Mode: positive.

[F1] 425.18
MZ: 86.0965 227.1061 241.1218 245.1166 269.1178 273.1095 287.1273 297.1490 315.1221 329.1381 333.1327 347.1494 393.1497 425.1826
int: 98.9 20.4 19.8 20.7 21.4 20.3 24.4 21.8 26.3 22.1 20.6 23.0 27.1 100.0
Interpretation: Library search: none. No confident formula. Low-mass fragments fit 86.0965 C5H12N+. Possible markers: 86.0965 (leucine or isoleucine immonium). Eluted at 474 s.

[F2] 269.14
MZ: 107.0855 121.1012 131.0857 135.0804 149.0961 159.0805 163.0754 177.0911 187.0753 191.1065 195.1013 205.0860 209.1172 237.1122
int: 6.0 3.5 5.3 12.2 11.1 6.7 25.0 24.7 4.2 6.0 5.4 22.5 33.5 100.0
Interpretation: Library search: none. No confident formula. Low-mass fragments fit 149.0961 C10H13O+, 135.0804 C9H11O+, 131.0857 C10H11+, 107.0855 C8H11+. Eluted at 386 s.

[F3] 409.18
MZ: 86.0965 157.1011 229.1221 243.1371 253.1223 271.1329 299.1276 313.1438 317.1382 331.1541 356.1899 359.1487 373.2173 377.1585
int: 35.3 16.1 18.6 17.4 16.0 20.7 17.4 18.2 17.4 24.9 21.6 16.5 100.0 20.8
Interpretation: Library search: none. No confident formula. Low-mass fragments fit 86.0965 C5H12N+. Possible markers: 86.0965 (leucine or isoleucine immonium). Eluted at 468 s.

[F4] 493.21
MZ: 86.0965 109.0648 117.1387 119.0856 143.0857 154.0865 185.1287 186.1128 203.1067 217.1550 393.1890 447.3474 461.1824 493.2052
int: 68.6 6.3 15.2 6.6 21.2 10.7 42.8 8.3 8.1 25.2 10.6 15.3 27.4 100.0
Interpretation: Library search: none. No confident formula. Low-mass fragments fit 154.0865 C8H12NO2+, 143.0857 C11H11+, 119.0856 C9H11+, 117.1387 C6H17N2+, 109.0648 C7H9O+, 86.0965 C5H12N+. Possible markers: 86.0965 (leucine or isoleucine immonium). Eluted at 460 s.

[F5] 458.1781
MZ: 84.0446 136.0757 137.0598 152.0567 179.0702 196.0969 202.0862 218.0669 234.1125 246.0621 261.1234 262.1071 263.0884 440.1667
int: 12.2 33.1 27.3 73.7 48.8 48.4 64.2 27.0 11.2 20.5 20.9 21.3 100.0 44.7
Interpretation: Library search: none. No confident formula. Low-mass fragments fit 136.0757 C8H10NO+, 84.0446 C4H6NO+. Possible markers: 136.0757 (tyrosine immonium). Eluted at 197 s.

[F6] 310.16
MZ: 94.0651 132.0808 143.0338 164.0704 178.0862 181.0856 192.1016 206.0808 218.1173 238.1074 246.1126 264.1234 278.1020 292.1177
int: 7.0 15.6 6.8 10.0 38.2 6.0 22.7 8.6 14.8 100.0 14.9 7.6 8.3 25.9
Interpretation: Reads as calcium adduct ion (CaC11H30N2O3S+). Eluted at 265 s.

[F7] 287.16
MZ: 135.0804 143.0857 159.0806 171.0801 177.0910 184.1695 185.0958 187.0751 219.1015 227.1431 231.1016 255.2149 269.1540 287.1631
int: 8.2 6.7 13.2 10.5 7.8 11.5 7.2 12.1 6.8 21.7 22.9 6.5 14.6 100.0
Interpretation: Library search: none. No confident formula. Low-mass fragments fit 135.0804 C9H11O+. Eluted at 328 s.

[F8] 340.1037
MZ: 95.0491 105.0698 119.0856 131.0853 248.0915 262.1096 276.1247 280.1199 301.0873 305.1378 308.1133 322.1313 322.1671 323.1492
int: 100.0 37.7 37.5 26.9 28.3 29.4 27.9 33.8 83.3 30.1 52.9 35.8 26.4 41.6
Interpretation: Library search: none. No confident formula. Low-mass fragments fit 131.0853 C10H11+, 119.0856 C9H11+, 105.0698 C8H9+, 95.0491 C6H7O+. Eluted at 324 s.

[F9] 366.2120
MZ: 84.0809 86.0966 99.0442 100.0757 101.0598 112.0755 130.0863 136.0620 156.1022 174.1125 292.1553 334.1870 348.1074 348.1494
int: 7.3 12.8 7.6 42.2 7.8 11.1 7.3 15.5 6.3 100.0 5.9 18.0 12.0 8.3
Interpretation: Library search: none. No confident formula. Low-mass fragments fit 174.1125 C8H16NO3+, 156.1022 C8H14NO2+, 136.0620 C5H6N5+, 130.0863 C6H12NO2+, 112.0755 C6H10NO+, 101.0598 C5H9O2+, 100.0757 C5H10NO+, 99.0442 C5H7O2+, 86.0966 C5H12N+, 84.0809 C5H10N+. Possible markers: 136.0620 (protonated adenine). Eluted at 130 s.

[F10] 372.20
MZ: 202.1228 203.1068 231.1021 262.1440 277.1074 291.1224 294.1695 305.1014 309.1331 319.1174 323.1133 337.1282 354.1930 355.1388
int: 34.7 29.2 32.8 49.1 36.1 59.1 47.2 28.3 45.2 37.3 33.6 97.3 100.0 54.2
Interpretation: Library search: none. No confident formula. Eluted at 287 s.

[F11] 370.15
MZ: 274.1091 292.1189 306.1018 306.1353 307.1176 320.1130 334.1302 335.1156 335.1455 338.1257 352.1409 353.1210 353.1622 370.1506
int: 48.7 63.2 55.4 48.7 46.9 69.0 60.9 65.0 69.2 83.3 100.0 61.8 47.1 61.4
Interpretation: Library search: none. No confident formula. Eluted at 246 s.

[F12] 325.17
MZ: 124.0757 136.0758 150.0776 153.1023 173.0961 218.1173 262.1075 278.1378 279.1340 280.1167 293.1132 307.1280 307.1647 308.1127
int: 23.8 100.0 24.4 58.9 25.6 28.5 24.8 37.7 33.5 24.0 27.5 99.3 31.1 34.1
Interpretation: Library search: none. No confident formula. Low-mass fragments fit 153.1023 C8H13N2O+, 136.0758 C8H10NO+, 124.0757 C7H10NO+. Possible markers: 136.0758 (tyrosine immonium). Eluted at 177 s.

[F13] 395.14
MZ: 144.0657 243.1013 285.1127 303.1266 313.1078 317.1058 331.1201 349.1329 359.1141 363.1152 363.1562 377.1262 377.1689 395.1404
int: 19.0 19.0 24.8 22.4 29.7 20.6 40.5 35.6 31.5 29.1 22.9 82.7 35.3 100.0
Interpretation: Reads as calcium adduct ion (CaC13H29N3O6S+). Eluted at 194 s.

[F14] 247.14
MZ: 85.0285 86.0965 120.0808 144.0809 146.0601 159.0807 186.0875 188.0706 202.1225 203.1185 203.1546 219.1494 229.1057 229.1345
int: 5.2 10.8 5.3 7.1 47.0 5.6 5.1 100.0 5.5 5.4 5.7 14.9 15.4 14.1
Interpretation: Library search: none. No confident formula. Low-mass fragments fit 120.0808 C8H10N+, 86.0965 C5H12N+, 85.0285 C4H5O2+. Eluted at 184 s.

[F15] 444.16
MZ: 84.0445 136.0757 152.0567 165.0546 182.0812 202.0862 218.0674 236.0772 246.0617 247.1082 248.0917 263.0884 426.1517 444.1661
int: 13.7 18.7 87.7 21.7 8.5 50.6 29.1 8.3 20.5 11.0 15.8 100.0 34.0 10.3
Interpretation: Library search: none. No confident formula. Low-mass fragments fit 136.0757 C8H10NO+, 84.0445 C4H6NO+. Possible markers: 136.0757 (tyrosine immonium). Eluted at 142 s.

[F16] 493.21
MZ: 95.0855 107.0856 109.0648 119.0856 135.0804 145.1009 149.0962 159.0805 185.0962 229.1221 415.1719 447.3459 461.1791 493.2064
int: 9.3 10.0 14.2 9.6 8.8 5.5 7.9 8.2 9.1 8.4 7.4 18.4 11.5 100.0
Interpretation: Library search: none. No confident formula. Low-mass fragments fit 149.0962 C10H13O+, 135.0804 C9H11O+, 119.0856 C9H11+, 109.0648 C7H9O+, 107.0856 C8H11+, 95.0855 C7H11+. Eluted at 499 s.

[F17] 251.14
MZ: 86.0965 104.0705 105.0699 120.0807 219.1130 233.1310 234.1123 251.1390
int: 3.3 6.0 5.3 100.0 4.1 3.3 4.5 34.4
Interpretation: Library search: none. No confident formula. Low-mass fragments fit 120.0807 C8H10N+, 105.0699 C8H9+, 104.0705 C4H10NO2+. Possible markers: 120.0807 (phenylalanine immonium). Eluted at 206 s.

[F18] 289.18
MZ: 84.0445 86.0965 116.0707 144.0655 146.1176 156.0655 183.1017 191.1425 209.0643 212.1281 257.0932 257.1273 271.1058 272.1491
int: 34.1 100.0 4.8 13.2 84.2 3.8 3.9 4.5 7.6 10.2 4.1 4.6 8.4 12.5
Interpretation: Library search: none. No confident formula. Low-mass fragments fit 86.0965 C5H12N+, 84.0445 C4H6NO+. Possible markers: 86.0965 (leucine or isoleucine immonium), 84.0445 (glutamate or glutamine fragment). Eluted at 256 s.

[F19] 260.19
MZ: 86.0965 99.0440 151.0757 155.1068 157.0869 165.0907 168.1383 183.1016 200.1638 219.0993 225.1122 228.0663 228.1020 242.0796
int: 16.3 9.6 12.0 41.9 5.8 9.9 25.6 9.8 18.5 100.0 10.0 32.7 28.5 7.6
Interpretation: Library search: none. No confident formula. Low-mass fragments fit 86.0965 C5H12N+. Possible markers: 86.0965 (leucine or isoleucine immonium). Eluted at 293 s.

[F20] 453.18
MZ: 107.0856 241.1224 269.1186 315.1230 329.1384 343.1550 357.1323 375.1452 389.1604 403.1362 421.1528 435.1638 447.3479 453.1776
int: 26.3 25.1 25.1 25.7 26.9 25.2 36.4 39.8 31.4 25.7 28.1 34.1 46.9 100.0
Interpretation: Reads as metal adduct ion. Eluted at 364 s.

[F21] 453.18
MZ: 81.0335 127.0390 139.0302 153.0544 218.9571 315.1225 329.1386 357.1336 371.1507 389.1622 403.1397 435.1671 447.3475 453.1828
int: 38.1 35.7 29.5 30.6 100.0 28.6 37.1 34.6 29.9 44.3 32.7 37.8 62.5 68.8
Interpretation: Reads as calcium adduct ion (CaC18H36NO7Cl+). Eluted at 324 s.

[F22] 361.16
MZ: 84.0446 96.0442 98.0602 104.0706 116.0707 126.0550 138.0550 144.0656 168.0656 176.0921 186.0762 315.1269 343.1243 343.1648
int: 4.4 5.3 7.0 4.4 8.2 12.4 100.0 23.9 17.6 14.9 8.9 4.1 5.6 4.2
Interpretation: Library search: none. No confident formula. Low-mass fragments fit 168.0656 C8H10NO3+, 144.0656 C6H10NO3+, 138.0550 C7H8NO2+, 126.0550 C6H8NO2+, 116.0707 C5H10NO2+, 98.0602 C5H8NO+, 96.0442 C5H6NO+. Eluted at 222 s.

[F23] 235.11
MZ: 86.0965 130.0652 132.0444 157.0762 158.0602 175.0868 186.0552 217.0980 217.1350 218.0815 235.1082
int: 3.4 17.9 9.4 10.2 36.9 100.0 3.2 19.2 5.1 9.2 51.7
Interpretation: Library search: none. No confident formula. Low-mass fragments fit 157.0762 C10H9N2+. Eluted at 167 s.

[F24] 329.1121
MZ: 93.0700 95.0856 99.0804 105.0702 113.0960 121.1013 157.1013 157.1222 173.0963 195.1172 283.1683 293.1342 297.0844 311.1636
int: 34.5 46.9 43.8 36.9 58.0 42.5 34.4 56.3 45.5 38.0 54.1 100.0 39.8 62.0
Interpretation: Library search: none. No confident formula. Low-mass fragments fit 121.1013 C9H13+, 113.0960 C7H13O+, 105.0702 C8H9+, 99.0804 C6H11O+, 95.0856 C7H11+, 93.0700 C7H9+. Eluted at 510 s.

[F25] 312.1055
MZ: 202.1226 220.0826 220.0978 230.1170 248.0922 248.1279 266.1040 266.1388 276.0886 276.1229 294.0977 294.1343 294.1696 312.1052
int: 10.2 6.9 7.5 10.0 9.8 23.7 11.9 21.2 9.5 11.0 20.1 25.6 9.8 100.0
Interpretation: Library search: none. No confident formula. Eluted at 156 s.

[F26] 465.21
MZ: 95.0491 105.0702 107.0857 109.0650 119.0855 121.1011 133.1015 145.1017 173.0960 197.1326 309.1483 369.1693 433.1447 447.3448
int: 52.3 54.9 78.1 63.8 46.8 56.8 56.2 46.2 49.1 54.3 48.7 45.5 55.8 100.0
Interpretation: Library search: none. No confident formula. Low-mass fragments fit 133.1015 C10H13+, 121.1011 C9H13+, 119.0855 C9H11+, 109.0650 C7H9O+, 107.0857 C8H11+, 105.0702 C8H9+, 95.0491 C6H7O+. Eluted at 487 s.

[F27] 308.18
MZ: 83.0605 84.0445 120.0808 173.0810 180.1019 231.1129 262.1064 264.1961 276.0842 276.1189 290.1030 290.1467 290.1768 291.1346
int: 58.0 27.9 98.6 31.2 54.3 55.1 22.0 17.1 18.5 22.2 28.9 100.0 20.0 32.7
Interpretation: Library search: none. No confident formula. Low-mass fragments fit 173.0810 C8H13O4+, 120.0808 C8H10N+, 84.0445 C4H6NO+, 83.0605 C4H7N2+. Possible markers: 120.0808 (phenylalanine immonium), 84.0445 (glutamate or glutamine fragment). Eluted at 225 s.

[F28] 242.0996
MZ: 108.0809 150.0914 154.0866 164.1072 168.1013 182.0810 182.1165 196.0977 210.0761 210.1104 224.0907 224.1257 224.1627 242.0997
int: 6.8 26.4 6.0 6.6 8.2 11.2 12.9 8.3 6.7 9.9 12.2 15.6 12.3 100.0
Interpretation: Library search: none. No confident formula. Eluted at 168 s.

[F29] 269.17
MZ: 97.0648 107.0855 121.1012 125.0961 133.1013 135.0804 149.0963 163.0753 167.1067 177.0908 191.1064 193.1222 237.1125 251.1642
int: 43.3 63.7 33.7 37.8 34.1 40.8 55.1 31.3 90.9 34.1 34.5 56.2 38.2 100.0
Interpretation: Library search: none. No confident formula. Low-mass fragments fit 149.0963 C10H13O+, 135.0804 C9H11O+, 133.1013 C10H13+, 125.0961 C8H13O+, 121.1012 C9H13+, 107.0855 C8H11+, 97.0648 C6H9O+. Eluted at 423 s.

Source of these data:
Source given for the study: environmental samples
Acquired on: Q Exactive
Study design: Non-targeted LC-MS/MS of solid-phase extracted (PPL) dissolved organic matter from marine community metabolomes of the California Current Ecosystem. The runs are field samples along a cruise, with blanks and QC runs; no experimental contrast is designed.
Run details: latitude and longitude as deposited: 34.85 N, 121.42 W; material: seawater dissolved organic matter; method: C18 reverse phase, positive ESI, Q Exactive; extract: PPL solid-phase extraction, methanol elution
Study: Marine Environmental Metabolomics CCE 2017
